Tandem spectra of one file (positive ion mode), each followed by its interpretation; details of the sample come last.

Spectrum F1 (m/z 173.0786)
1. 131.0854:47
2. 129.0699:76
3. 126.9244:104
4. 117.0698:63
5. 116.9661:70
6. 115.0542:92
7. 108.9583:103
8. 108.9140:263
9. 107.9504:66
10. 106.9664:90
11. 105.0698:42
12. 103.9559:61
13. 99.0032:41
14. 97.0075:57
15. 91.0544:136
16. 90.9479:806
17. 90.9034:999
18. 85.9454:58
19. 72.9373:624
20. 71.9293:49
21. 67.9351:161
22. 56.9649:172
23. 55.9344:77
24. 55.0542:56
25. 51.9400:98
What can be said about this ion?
Unassigned. Collision energy 50.

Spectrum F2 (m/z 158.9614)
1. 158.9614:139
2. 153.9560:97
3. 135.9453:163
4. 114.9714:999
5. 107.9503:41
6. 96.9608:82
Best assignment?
Reads as inorganic or metal-containing ion. Confidence 0.80. Collision energy 10.

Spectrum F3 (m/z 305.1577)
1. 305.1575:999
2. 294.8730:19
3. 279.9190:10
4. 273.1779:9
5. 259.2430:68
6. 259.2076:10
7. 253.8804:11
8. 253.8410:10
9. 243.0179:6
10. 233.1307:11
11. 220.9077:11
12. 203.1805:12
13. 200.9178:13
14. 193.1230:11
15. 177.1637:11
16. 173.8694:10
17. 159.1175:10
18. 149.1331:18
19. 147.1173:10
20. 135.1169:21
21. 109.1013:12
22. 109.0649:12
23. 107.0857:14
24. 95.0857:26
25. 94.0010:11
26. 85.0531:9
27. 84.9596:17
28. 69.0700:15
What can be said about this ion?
Fragments with one fitting formula: 159.1175 C12H15+, 149.1331 C11H17+, 147.1173 C11H15+, 135.1169 C10H15+, 109.1013 C8H13+, 109.0649 C7H9O+, 107.0857 C8H11+, 95.0857 C7H11+, 69.0700 C5H9+. Collision energy 30.

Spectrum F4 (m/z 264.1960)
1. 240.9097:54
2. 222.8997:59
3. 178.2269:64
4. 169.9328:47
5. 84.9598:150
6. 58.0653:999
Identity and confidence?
Likely formula C16H25NO2 ([M+H]+, ion C16H26NO2+). A better scan would help confirm this. Confidence 0.87. Collision energy 30.
Ranked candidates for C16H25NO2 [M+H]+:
  Tramadol, COc1cccc(C2(O)CCCCC2CN(C)C)c1 (39%)
  Desvenlafaxine, CN(C)CC(c1ccc(O)cc1)C1(O)CCCCC1 (10%)
  CC1CCCC(CN(C)C)C1(O)c1cccc(O)c1 (4%)
  CC1CCC(CN(C)C)C(O)(c2cccc(O)c2)C1 (3%)
  something else (44%)
Peaks:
  58.0653 C3H8N+

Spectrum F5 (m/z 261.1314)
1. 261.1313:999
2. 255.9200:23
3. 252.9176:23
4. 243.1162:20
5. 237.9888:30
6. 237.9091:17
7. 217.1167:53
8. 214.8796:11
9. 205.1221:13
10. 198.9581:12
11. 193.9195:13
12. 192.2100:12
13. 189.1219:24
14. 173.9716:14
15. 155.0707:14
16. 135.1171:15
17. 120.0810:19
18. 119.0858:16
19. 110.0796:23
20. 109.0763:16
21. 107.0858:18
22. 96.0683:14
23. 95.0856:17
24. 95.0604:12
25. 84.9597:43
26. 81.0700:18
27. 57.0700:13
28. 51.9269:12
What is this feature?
Fragments with one fitting formula: 135.1171 C10H15+, 120.0810 C8H10N+, 119.0858 C9H11+, 109.0763 C6H9N2+, 107.0858 C8H11+, 95.0856 C7H11+, 95.0604 C5H7N2+, 81.0700 C6H9+, 57.0700 C4H9+. Possible markers: 120.0810 (phenylalanine immonium). Collision energy 30.

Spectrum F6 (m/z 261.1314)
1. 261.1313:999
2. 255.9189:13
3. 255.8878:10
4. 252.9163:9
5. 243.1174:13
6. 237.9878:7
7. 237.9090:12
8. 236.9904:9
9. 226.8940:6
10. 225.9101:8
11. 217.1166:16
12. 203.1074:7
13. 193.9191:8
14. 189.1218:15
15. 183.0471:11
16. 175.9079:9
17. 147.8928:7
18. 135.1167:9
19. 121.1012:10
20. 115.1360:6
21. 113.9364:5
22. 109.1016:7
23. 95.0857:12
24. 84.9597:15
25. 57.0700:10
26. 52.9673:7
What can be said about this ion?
The ion is C10H22NaO6+. Another ion of the same compound would help confirm this. Collision energy 30.

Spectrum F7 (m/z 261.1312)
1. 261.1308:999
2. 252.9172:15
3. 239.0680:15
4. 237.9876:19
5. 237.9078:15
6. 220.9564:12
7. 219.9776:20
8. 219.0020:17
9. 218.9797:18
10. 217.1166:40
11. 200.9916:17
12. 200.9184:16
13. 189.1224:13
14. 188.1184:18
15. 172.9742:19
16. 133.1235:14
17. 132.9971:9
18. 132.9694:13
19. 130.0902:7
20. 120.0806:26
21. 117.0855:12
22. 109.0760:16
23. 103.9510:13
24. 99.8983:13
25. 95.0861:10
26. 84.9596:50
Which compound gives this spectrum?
Fragments with one fitting formula: 120.0806 C8H10N+, 109.0760 C6H9N2+, 95.0861 C7H11+. Possible markers: 120.0806 (phenylalanine immonium). Collision energy 30.

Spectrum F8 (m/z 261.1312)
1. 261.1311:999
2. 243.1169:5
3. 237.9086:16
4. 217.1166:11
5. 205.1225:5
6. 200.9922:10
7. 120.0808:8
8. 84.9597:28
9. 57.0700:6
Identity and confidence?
Fragments with one fitting formula: 120.0808 C8H10N+, 57.0700 C4H9+. Possible markers: 120.0808 (phenylalanine immonium). Collision energy 30.

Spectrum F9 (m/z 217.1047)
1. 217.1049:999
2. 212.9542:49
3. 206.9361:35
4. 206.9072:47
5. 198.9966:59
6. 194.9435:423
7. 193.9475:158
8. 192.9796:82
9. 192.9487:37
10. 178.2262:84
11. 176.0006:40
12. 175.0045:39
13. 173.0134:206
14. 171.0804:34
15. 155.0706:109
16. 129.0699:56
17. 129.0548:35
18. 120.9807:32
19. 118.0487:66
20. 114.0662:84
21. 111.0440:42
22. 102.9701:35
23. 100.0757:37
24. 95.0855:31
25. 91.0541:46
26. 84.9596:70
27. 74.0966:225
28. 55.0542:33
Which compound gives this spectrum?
Fragments with one fitting formula: 129.0699 C10H9+, 114.0662 C4H8N3O+, 100.0757 C5H10NO+, 91.0541 C7H7+, 74.0966 C4H12N+, 55.0542 C4H7+. Collision energy 30.

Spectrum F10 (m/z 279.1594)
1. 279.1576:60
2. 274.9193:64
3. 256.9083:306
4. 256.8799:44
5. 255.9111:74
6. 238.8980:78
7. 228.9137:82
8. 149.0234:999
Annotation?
[M+H]+ of C16H22O4; a weak lead is Dibutyl phthalate, CCCCOC(=O)c1ccccc1C(=O)OCCCC or something close to it. Confidence 0.62. Collision energy 15.
Ranked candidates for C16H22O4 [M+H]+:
  Dibutyl phthalate, CCCCOC(=O)c1ccccc1C(=O)OCCCC (39%)
  Butyl isobutyl phthalate, CCCCOC(=O)c1ccccc1C(=O)OCC(C)C (14%)
  Octyl hydrogen phthalate, CCCCCCCCOC(=O)c1ccccc1C(=O)O (4%)
  Diisobutyl phthalate, CC(C)COC(=O)c1ccccc1C(=O)OCC(C)C (4%)
  something else (39%)
Peaks:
  279.1576 C16H23O4+ precursor
  149.0234 C8H5O3+

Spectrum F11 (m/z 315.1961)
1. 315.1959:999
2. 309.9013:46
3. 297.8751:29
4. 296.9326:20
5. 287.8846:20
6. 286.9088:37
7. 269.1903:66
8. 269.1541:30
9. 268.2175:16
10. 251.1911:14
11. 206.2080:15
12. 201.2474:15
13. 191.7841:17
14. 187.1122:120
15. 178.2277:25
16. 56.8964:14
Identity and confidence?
Tentatively CC(C)c1ccc2c(c1)C(=O)CC1C(C)(C(=O)O)CCCC21C (C20H26O3, [M+H]+). Collision energy 15.

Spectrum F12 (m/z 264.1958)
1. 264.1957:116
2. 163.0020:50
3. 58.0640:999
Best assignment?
The ion is C16H26NO2+. A better scan would help confirm this. Collision energy 20.

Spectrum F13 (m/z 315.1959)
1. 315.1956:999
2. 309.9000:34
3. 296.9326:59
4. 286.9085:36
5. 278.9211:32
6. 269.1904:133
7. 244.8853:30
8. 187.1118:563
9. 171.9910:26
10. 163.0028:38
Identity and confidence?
Tentatively CC(C)c1ccc2c(c1)C(=O)CC1C(C)(C(=O)O)CCCC21C (C20H26O3, [M+H]+). Confidence 0.57. Collision energy 20.
Ranked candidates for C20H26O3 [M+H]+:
  CC(C)c1ccc2c(c1)C(=O)CC1C(C)(C(=O)O)CCCC21C (57%)
  CCc1c(C)ccc2c1C(=O)CC1C(C)(C(=O)O)CCCC21C (4%)
  something else (39%)
Peaks:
  315.1956 C20H27O3+ precursor
  269.1904 C19H25O+ (CH2O2 lost)
  187.1118 C13H15O+

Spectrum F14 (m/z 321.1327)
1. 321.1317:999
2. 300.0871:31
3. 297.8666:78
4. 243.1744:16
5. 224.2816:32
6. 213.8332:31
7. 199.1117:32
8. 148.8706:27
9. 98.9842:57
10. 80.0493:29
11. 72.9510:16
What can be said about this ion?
Tentative composition C12H24NaO8+. What was isolated is the M+2 isotope of that ion. Collision energy 20.

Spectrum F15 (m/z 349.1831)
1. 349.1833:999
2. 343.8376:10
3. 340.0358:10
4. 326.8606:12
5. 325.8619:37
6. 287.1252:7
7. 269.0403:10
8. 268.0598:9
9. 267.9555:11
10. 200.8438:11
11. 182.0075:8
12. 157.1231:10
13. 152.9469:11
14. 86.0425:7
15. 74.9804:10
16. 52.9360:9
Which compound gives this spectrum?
The ion is C14H30NaO8+. Another ion of the same compound would help confirm this. Collision energy 20.

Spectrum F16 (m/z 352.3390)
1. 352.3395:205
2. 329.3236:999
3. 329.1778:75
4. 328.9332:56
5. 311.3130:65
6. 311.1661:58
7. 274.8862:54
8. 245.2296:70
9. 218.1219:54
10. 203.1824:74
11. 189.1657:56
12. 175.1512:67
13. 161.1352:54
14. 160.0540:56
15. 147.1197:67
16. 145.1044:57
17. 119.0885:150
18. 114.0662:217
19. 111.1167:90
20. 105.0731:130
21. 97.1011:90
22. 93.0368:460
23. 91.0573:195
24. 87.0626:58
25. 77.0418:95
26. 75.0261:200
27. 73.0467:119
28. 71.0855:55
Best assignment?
Fragments with one fitting formula: 114.0662 C4H8N3O+, 111.1167 C8H15+, 97.1011 C7H13+, 71.0855 C5H11+. Collision energy 20.

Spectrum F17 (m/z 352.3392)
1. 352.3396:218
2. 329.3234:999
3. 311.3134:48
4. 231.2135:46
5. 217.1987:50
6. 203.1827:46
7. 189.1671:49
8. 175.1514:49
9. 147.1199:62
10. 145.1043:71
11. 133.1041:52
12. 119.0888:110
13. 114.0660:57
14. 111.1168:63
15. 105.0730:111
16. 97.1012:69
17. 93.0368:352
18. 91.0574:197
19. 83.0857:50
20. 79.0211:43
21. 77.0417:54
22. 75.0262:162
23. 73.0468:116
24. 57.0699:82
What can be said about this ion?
Fragments with one fitting formula: 114.0660 C4H8N3O+, 111.1168 C8H15+, 97.1012 C7H13+, 83.0857 C6H11+, 57.0699 C4H9+. Collision energy 20.

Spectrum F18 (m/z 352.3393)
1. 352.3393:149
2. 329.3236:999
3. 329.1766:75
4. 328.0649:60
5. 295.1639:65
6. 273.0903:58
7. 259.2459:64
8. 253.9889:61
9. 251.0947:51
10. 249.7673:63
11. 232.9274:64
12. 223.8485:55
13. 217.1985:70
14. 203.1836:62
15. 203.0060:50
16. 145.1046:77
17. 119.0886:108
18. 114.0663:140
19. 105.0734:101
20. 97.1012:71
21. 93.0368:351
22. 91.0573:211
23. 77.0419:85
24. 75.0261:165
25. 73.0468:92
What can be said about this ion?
Fragments with one fitting formula: 114.0663 C4H8N3O+, 97.1012 C7H13+. Collision energy 20.

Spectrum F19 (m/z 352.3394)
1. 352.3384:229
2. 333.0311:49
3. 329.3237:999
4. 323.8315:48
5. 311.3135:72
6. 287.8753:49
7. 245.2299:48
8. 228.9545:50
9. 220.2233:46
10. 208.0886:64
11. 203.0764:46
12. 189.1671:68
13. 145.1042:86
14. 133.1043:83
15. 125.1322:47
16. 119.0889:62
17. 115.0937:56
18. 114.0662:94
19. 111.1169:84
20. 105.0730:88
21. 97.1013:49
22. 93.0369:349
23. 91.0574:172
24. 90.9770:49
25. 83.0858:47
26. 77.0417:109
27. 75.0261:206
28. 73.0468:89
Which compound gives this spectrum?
Fragments with one fitting formula: 114.0662 C4H8N3O+, 111.1169 C8H15+. Collision energy 20.

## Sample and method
Organism listed for the study: Homo sapiens
Data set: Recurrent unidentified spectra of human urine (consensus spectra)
